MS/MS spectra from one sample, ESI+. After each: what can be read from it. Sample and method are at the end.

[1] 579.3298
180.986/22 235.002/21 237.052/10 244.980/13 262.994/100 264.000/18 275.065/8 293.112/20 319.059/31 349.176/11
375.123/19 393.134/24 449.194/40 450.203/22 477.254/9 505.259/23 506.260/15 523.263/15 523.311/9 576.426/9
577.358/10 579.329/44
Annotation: Ion C28H52O10P+, likely [M+H]+ of C28H51O10P; structure open. This ion alone may not settle the call. Elutes at 318 s.
Peak formulas, by exact mass: m/z 579.329 C28H52O10P+ (precursor) | m/z 523.263 C24H44O10P+ loss of C4H8 | m/z 505.259 C24H42O9P+ loss of C4H10O | m/z 477.254 C23H42O8P+ loss of C5H10O2 | m/z 449.194 C20H34O9P+ loss of C8H18O | m/z 349.176 C16H30O6P+ | m/z 293.112 C12H22O6P+ | m/z 275.065 C11H16O6P+

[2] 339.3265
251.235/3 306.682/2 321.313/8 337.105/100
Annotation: Ion formula C22H43O2+; adduct and structure open. A better scan would help confirm this. Much of the strong signal is not assigned to this ion. Elutes at 326 s.

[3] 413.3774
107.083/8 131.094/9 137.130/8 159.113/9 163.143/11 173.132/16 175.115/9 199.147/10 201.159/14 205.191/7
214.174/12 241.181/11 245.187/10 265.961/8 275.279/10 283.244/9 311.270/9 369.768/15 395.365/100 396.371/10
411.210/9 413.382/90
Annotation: Candidate ion formulas, none certain: C29H49O+, score 0.81; C24H49N2O3+, score 0.16. Under C29H49O+: fragment formulas: 395.365 C29H47+, 311.270 C23H35+, 283.244 C21H31+, 245.187 C17H25O+, 199.147 C15H19+, 173.132 C13H17+. Neutral losses: H2O to 395.365. Elutes at 339 s.

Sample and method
Organism or sample type: Homo sapiens
MS platform: maXis
Sample metadata: clinical group: healthy; material: feces
Data set: DrugMetabolism
Accession: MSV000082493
